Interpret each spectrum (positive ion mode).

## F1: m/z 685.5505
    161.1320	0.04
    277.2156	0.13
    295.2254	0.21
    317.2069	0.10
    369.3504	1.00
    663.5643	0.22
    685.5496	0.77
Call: Likely formula C45H74O3 ([M+Na]+, ion C45H74NaO3+). Class: Steroids and steroid derivatives. (p = 0.82). Retention time: 9.5 min.
Assigned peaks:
685.5496 C45H74NaO3+ precursor
317.2069 C18H30NaO3+

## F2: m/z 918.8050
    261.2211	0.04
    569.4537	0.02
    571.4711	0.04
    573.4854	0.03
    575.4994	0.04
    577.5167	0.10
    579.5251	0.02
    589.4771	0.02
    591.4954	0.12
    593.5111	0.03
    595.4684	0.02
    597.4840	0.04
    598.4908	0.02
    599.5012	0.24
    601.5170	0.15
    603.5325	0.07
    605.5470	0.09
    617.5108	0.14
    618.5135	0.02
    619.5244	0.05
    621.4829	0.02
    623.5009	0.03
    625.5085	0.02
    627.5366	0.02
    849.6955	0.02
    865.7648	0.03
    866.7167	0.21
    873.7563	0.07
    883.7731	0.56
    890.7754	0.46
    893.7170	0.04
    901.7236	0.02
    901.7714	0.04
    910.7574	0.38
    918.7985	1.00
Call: Precursor loses C2H4 to 890.7754, H2O + NH3 to 883.7731. No formula scored well. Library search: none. Retention time: 9.7 min.

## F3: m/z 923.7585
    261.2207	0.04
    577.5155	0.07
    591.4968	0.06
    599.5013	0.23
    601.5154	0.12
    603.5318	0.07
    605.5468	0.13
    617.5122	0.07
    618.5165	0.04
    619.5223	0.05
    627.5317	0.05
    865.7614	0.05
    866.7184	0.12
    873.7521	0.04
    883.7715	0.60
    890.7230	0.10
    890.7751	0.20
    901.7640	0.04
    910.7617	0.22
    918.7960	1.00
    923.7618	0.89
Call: Ion formula probably C57H104NaO7+. This ion alone may not settle the call. Retention time: 9.7 min.

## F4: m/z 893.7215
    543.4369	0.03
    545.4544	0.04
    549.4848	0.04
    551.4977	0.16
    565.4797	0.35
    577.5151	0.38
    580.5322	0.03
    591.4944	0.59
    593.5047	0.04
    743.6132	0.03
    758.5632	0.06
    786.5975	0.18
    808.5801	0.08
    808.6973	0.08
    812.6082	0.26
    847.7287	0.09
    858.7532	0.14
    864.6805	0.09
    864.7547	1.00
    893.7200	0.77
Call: Ion formula probably C55H98NaO7+. This ion alone may not settle the call. Retention time: 9.6 min.

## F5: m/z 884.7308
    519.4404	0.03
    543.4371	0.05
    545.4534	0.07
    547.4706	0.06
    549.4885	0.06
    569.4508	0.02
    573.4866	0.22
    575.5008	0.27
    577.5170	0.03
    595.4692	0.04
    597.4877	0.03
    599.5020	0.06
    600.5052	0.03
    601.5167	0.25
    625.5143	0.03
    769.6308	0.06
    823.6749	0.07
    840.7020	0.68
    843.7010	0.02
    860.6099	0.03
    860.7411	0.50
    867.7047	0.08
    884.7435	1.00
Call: Composition C55H98NO7+; not identified further. Class: Glycerolipids. A better scan would help confirm this. (p = 0.97). Retention time: 9.6 min.
Assigned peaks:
884.7435 C55H98NO7+ precursor
867.7047 C55H95O7+ loss of NH3
840.7020 C53H94NO6+ loss of C2H4O
769.6308 C49H85O6+ loss of C6H13NO
601.5167 C39H69O4+
599.5020 C39H67O4+
597.4877 C39H65O4+
595.4692 C39H63O4+
577.5170 C37H69O4+
575.5008 C37H67O4+
573.4866 C37H65O4+
549.4885 C35H65O4+
547.4706 C35H63O4+
545.4534 C35H61O4+
543.4371 C35H59O4+

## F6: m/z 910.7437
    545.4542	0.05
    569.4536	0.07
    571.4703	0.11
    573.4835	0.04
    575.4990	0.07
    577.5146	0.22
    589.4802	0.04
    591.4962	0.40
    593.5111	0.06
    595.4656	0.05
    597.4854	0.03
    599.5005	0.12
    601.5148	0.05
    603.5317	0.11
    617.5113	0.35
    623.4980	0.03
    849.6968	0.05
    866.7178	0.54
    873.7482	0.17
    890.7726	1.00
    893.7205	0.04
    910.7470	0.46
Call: Ion formula probably C57H100NO7+. (p = 0.86). Retention time: 9.7 min.
Assigned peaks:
910.7470 C57H100NO7+ precursor
893.7205 C57H97O7+ loss of NH3
866.7178 C55H96NO6+ loss of C2H4O
849.6968 C55H93O6+ loss of C2H7NO
617.5113 C39H69O5+
603.5317 C39H71O4+
601.5148 C39H69O4+
599.5005 C39H67O4+
593.5111 C37H69O5+
591.4962 C37H67O5+
589.4802 C37H65O5+
571.4703 C37H63O4+
569.4536 C37H61O4+
545.4542 C35H61O4+

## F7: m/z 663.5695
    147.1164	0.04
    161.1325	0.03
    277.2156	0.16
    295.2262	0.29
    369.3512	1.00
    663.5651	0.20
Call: Likely formula C45H74O3 ([M+H]+, ion C45H75O3+). Class: Steroids and steroid derivatives. (p = 1.00). Retention time: 9.5 min.
Structure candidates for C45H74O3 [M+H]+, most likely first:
14% CCCCCc1oc(CCCCCCC(=O)OC2CCC3(C)C(=CCC4C3CCC3(C)C(C(C)CCCC(C)C)CCC43)C2)c(C)c1C
86% other
Assigned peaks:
663.5651 C45H75O3+ precursor
369.3512 C27H45+
295.2262 C18H31O3+
277.2156 C18H29O2+
147.1164 C11H15+

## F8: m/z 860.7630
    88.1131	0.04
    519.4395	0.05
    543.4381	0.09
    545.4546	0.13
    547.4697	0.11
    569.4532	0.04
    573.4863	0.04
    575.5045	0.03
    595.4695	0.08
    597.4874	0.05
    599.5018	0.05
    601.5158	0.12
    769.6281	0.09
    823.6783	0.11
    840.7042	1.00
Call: Ion formula probably C54H102NO6+. A better scan would help confirm this. Some main peaks are unassigned, so the spectrum may be mixed. Retention time: 9.6 min.

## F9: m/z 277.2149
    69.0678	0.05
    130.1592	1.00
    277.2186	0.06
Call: Ion formula probably C18H29O2+. This ion alone may not settle the call. Some main peaks are unassigned, so the spectrum may be mixed. Retention time: 9.5 min.

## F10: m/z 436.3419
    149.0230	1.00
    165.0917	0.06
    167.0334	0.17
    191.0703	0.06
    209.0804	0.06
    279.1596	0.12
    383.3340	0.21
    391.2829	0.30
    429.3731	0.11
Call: Likely formula C26H42O4 ([M+NH4]+, ion C26H46NO4+). Class: Benzene and substituted derivatives. A better scan would help confirm this. (p = 0.82). Retention time: 9.6 min.
Assigned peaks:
391.2829 C24H39O4+ loss of C2H7N
279.1596 C16H23O4+ loss of C10H23N
209.0804 C11H13O4+
191.0703 C11H11O3+
167.0334 C8H7O4+
165.0917 C10H13O2+
149.0230 C8H5O3+

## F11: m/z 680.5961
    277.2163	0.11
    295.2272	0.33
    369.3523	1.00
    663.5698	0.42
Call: [M+NH4]+ of C45H74O3; a weak lead is CCCc1oc(CCCCCCCCC(=O)OC2CCC3(C)C(=CCC4C3CCC3(C)C(C(C)CCCC(C)C)CCC43)C2)c(C)c1C or something close to it. Class: Steroids and steroid derivatives. (p = 0.53). Retention time: 9.5 min.
Structure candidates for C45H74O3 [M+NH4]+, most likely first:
14% CCCCCc1oc(CCCCCCC(=O)OC2CCC3(C)C(=CCC4C3CCC3(C)C(C(C)CCCC(C)C)CCC43)C2)c(C)c1C
10% CCCc1oc(CCCCCCCCC(=O)OC2CCC3(C)C(=CCC4C3CCC3(C)C(C(C)CCCC(C)C)CCC43)C2)c(C)c1C
76% other
Assigned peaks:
663.5698 C45H75O3+ loss of NH3
369.3523 C27H45+
295.2272 C18H31O3+
277.2163 C18H29O2+

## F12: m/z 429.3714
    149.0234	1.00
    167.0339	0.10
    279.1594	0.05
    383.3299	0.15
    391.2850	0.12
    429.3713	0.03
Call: Ion formula probably C29H49O2+. A better scan would help confirm this. Some main peaks are unassigned, so the spectrum may be mixed. Retention time: 9.6 min.

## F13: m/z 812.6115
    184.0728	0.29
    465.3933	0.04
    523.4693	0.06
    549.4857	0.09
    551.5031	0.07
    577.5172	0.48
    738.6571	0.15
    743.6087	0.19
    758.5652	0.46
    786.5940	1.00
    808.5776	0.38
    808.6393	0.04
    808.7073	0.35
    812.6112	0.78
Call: Ion formula probably C46H87NO8P+. A better scan would help confirm this. Retention time: 9.6 min.

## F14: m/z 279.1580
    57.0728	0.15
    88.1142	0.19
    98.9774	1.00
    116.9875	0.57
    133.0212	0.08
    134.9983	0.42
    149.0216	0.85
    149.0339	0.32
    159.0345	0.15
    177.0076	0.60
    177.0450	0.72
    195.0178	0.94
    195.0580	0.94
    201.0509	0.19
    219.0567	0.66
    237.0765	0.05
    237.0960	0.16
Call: Composition C16H23O4+; not identified further. Some main peaks are unassigned, so the spectrum may be mixed. Retention time: 9.6 min.

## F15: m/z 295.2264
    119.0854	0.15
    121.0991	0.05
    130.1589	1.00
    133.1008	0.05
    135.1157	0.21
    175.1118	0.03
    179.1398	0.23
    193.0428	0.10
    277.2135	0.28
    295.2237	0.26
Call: Likely formula C18H30O3 ([M+H]+, ion C18H31O3+). Some main peaks are unassigned, so the spectrum may be mixed. Retention time: 9.5 min.

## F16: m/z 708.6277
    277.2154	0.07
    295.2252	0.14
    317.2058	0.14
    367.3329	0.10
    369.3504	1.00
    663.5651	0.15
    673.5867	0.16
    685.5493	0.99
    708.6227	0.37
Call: Likely formula C47H78O3 ([M+NH4]+, ion C47H82NO3+). Retention time: 9.5 min.

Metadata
Organism or sample type: Homo sapiens
Material: plasma
Project: Metabolomics Workbench ST000668 - GNPS - Diet manipulation on the lipidome
Keywords: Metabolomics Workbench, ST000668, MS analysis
